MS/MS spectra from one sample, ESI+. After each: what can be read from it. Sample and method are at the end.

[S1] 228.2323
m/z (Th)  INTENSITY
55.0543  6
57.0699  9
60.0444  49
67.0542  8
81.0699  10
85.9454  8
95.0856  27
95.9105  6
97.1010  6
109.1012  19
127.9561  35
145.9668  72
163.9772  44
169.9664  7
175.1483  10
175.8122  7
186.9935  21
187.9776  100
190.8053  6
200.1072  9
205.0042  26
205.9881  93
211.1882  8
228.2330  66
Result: Tentative composition C14H30NO+. The call may need more than this one scan. Some main peaks are unassigned, so the spectrum may be mixed. The spectrum may be mixed. tR 12.9 min. Energy setting: 35.

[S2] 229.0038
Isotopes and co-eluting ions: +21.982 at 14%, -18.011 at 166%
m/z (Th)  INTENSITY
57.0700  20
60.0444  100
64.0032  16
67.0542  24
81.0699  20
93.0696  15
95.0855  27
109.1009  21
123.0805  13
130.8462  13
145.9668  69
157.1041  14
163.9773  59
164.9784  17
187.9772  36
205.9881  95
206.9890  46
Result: Unassigned. tR 13.6 min. Energy setting: 35.

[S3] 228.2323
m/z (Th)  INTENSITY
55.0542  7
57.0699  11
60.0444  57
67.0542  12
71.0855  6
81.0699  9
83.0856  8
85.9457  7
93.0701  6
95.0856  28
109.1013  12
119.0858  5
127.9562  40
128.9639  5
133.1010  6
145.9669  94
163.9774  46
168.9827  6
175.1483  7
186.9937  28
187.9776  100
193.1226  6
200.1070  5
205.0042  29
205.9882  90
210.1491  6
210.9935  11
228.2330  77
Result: Tentative composition C14H30NO+. The call may need more than this one scan. Some main peaks are unassigned, so the spectrum may be mixed. The spectrum may be mixed. tR 14.6 min. Energy setting: 35.

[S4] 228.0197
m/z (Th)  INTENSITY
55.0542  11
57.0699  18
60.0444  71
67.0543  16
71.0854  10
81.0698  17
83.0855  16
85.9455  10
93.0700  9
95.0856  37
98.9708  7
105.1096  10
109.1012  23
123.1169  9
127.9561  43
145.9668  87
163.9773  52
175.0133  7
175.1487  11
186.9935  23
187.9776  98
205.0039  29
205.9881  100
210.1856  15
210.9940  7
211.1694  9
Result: Unassigned. The spectrum may be mixed. tR 13.2 min. Energy setting: 35.

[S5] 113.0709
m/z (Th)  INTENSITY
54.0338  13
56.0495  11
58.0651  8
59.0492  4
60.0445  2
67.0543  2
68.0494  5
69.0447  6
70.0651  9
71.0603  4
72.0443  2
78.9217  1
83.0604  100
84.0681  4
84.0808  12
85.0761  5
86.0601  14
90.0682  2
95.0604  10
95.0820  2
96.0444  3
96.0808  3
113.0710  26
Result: Likely formula C5H8N2O ([M+H]+, ion C5H9N2O+). The spectrum may be mixed. tR 15.0 min. Energy setting: 35.
Peaks:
- 54.0338 C3H4N+ (loss of C2H5NO)
- 56.0495 C3H6N+ (loss of C2H3NO)
- 58.0651 C3H8N+ (loss of C2HNO)
- 68.0494 C4H6N+ (loss of CH3NO)
- 69.0447 C3H5N2+ (loss of C2H4O)
- 70.0651 C4H8N+ (loss of HNCO)
- 71.0603 C3H7N2+ (loss of C2H2O)
- 83.0604 C4H7N2+ (loss of CH2O)
- 85.0761 C4H9N2+ (loss of CO)
- 86.0601 C4H8NO+ (loss of HCN)
- 95.0604 C5H7N2+ (loss of H2O)
- 113.0710 C5H9N2O+ precursor

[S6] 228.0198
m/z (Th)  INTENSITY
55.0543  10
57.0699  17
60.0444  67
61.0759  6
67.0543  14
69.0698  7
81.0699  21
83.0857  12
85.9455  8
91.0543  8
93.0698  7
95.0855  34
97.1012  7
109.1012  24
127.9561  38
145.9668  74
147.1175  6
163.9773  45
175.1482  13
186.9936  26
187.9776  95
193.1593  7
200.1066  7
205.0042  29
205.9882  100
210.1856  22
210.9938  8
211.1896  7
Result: No confident match or formula. The spectrum may be mixed. tR 14.0 min. Energy setting: 35.

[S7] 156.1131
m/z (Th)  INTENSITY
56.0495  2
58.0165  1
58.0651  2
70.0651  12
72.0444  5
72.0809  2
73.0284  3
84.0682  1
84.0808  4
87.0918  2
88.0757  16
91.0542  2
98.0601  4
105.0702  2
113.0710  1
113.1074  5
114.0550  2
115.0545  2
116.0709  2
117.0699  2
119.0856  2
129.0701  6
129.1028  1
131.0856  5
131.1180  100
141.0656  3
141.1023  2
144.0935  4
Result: Composition C7H14N3O+; not identified further. This ion alone may not settle the call. Some main peaks are unassigned, so the spectrum may be mixed. The spectrum may be mixed. tR 14.9 min. Energy setting: 35.

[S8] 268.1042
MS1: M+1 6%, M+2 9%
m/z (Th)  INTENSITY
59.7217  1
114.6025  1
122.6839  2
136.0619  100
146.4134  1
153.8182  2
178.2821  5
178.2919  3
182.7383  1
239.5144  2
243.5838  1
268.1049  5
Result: Composition C10H14N5O4+; not identified further. A better scan would help confirm this. tR 13.3 min. Energy setting: 35.
Peaks:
- 136.0619 C5H6N5+
- 268.1049 C10H14N5O4+ precursor
Candidates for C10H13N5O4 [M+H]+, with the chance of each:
- 2-(hydroxymethyl)-5-(2-imino-1H-purin-9-yl)oxolane-3,4-diol, N=c1nc2c(c[nH]1)ncn2C1OC(CO)C(O)C1O: 0.11
- Adenosine, Nc1ncnc2c1ncn2C1OC(CO)C(O)C1O: 0.08
- 2-(6-aminopurin-9-yl)-5-methoxyoxolane-3,4-diol, COC1OC(n2cnc3c(N)ncnc32)C(O)C1O: 0.07
- Nc1nncc2c1ncn2C1OC(CO)C(O)C1O: 0.04
- not listed: 0.70

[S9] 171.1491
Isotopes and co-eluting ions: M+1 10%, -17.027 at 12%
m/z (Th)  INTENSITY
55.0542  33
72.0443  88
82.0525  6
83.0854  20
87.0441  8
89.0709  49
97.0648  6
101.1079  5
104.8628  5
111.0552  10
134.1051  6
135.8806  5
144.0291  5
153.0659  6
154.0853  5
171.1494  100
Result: [M+H]+ of C9H18N2O; best candidate, uncertain: 3-Cyclohexyl-1,1-dimethylurea, CN(C)C(=O)NC1CCCCC1. tR 13.9 min. Energy setting: 35.
Peaks:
- 55.0542 C4H7+
- 72.0443 C3H6NO+ (loss of C6H13N)
- 83.0854 C6H11+ (loss of C3H8N2O)
- 89.0709 C3H9N2O+ (loss of C6H10)
- 97.0648 C6H9O+ (loss of C3H10N2)
- 101.1079 C5H13N2+ (loss of C4H6O)
- 171.1494 C9H19N2O+ precursor
Candidates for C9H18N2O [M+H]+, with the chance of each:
- 3-Cyclohexyl-1,1-dimethylurea, CN(C)C(=O)NC1CCCCC1: 0.51
- not listed: 0.49

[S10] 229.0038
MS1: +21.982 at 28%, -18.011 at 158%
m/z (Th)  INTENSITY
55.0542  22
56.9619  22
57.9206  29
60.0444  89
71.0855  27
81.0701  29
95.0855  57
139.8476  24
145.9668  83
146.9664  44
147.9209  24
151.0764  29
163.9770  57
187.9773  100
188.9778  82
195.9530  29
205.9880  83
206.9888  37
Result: No confident match or formula. tR 13.2 min. Energy setting: 35.

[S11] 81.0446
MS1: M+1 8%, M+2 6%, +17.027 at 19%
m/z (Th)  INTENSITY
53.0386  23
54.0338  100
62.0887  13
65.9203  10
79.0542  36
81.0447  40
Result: Likely formula C4H4N2 ([M+H]+, ion C4H5N2+). tR 13.1 min. Energy setting: 35.
Peaks:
- 54.0338 C3H4N+ (loss of HCN)
- 81.0447 C4H5N2+ precursor
Candidates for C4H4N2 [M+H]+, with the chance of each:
- Pyridazine, c1ccnnc1: 0.41
- Pyrimidine, c1cncnc1: 0.09
- Pyrazine, c1cnccn1: 0.07
- not listed: 0.43

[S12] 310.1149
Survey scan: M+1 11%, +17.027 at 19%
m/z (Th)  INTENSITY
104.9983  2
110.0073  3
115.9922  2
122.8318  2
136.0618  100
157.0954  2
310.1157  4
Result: Tentative composition C12H16N5O5+. A better scan would help confirm this. tR 13.5 min. Energy setting: 35.
Peaks:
- 136.0618 C5H6N5+
- 310.1157 C12H16N5O5+ precursor
Candidates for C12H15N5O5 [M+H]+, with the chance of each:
- CCOC(=O)C1OC(n2cnc3c(N)ncnc32)C(O)C1O: 0.29
- CC(=O)OCC1OC(n2cnc3c(N)ncnc32)C(O)C1O: 0.14
- CC(=O)OC1C(O)C(CO)OC1n1cnc2c(N)ncnc21: 0.06
- Nc1ncnc2c1ncn2C1OC(CCC(=O)O)C(O)C1O: 0.03
- not listed: 0.48

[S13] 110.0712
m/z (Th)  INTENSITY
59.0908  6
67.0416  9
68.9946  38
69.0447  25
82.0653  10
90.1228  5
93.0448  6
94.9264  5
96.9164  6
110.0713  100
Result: Composition C5H8N3+; not identified further. tR 13.8 min. Energy setting: 35.

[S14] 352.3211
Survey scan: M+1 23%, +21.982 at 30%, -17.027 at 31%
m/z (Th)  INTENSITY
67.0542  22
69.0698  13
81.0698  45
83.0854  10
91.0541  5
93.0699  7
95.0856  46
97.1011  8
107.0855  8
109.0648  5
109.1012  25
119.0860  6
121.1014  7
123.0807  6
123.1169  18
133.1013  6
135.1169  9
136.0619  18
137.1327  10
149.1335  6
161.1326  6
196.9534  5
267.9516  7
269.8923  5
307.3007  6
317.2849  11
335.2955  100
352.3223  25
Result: Composition C22H42NO2+; not identified further. tR 14.7 min. Energy setting: 35.
Peaks:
- 67.0542 C5H7+
- 69.0698 C5H9+
- 81.0698 C6H9+
- 83.0854 C6H11+
- 91.0541 C7H7+
- 93.0699 C7H9+
- 95.0856 C7H11+
- 97.1011 C7H13+
- 107.0855 C8H11+
- 109.0648 C7H9O+
- 109.1012 C8H13+
- 119.0860 C9H11+
- 121.1014 C9H13+
- 123.0807 C8H11O+
- 123.1169 C9H15+
- 133.1013 C10H13+
- 135.1169 C10H15+
- 137.1327 C10H17+
- 149.1335 C11H17+
- 161.1326 C12H17+
- 317.2849 C22H37O+ (loss of H2O + NH3)
- 352.3223 C22H42NO2+ precursor

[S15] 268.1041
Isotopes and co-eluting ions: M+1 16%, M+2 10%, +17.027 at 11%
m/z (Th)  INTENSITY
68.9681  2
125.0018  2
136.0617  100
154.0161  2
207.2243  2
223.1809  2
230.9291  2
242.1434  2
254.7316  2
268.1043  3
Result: Tentative composition C10H14N5O4+. tR 14.5 min. Energy setting: 35.
Peaks:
- 136.0617 C5H6N5+
- 268.1043 C10H14N5O4+ precursor
Candidates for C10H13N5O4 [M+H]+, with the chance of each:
- 2-(hydroxymethyl)-5-(2-imino-1H-purin-9-yl)oxolane-3,4-diol, N=c1nc2c(c[nH]1)ncn2C1OC(CO)C(O)C1O: 0.16
- Adenosine, Nc1ncnc2c1ncn2C1OC(CO)C(O)C1O: 0.06
- Nc1nncc2c1ncn2C1OC(CO)C(O)C1O: 0.05
- not listed: 0.73

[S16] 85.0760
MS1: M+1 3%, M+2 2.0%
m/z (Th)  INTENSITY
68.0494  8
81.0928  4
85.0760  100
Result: Composition C4H9N2+; not identified further. A better scan would help confirm this. tR 13.5 min. Energy setting: 35.
Peaks:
- 68.0494 C4H6N+ (loss of NH3)
- 85.0760 C4H9N2+ precursor
Candidates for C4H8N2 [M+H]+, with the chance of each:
- 4-aminobutanenitrile, N#CCCCN: 0.20
- 3,4-dihydro-2H-pyrrol-5-amine, NC1=NCCC1: 0.04
- not listed: 0.76

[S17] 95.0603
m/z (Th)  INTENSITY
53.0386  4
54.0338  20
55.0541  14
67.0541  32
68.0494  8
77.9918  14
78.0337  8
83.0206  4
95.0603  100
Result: Composition C5H7N2+; not identified further. Possibly formed in the source. tR 12.4 min. Energy setting: 35.
Peaks:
- 53.0386 C4H5+ (loss of CH2N2)
- 54.0338 C3H4N+ (loss of C2H3N)
- 55.0541 C4H7+ (loss of CN2)
- 68.0494 C4H6N+ (loss of HCN)
- 78.0337 C5H4N+ (loss of NH3)
- 95.0603 C5H7N2+ precursor

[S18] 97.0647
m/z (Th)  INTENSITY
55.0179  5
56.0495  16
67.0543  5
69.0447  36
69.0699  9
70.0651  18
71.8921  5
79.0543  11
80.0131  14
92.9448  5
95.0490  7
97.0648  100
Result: Losses from the precursor: H2O to 79.0543. Low-mass fragments fit 95.0490 C6H7O+, 79.0543 C6H7+, 69.0699 C5H9+, 69.0447 C3H5N2+, 67.0543 C5H7+, 56.0495 C3H6N+, 55.0179 C3H3O+. The spectrum may be mixed. tR 12.7 min. Energy setting: 35.

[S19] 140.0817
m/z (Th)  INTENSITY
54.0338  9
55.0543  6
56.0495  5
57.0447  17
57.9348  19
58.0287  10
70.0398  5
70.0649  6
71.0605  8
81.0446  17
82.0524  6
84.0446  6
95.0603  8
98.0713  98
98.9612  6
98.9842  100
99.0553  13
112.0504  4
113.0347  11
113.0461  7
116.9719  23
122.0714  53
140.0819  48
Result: Likely formula C6H9N3O ([M+H]+, ion C6H10N3O+). The spectrum may be mixed. tR 13.9 min. Energy setting: 35.
Peaks:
- 54.0338 C3H4N+ (loss of C3H6N2O)
- 55.0543 C4H7+ (loss of C2H3N3O)
- 56.0495 C3H6N+ (loss of C3H4N2O)
- 57.0447 C2H5N2+ (loss of C4H5NO)
- 58.0287 C2H4NO+ (loss of C4H6N2)
- 70.0649 C4H8N+ (loss of C2H2N2O)
- 71.0605 C3H7N2+ (loss of C3H3NO)
- 81.0446 C4H5N2+ (loss of C2H5NO)
- 84.0446 C4H6NO+ (loss of C2H4N2)
- 95.0603 C5H7N2+ (loss of CH3NO)
- 98.0713 C4H8N3+ (loss of C2H2O)
- 99.0553 C4H7N2O+ (loss of C2H3N)
- 112.0504 C4H6N3O+ (loss of C2H4)
- 122.0714 C6H8N3+ (loss of H2O)
- 140.0819 C6H10N3O+ precursor
Candidates, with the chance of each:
- N-(3-methyl-1H-imidazol-3-ium-5-yl)acetamide, CC(=O)Nc1c[n+](C)c[nH]1 as [M+H]+: 0.05
- N-(1-methylpyrazol-4-yl)acetamide, CC(=O)Nc1cnn(C)c1 as [M+H]+: 0.05
- not listed: 0.90

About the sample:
Organism or sample type: Homo sapiens
Instrument: Thermo Orbitrap Fusion Lumos Tribrid
Material: pre-infusion CD19 CAR-T cells
Clinical group: leukemia
Method: HILIC positive mode
Run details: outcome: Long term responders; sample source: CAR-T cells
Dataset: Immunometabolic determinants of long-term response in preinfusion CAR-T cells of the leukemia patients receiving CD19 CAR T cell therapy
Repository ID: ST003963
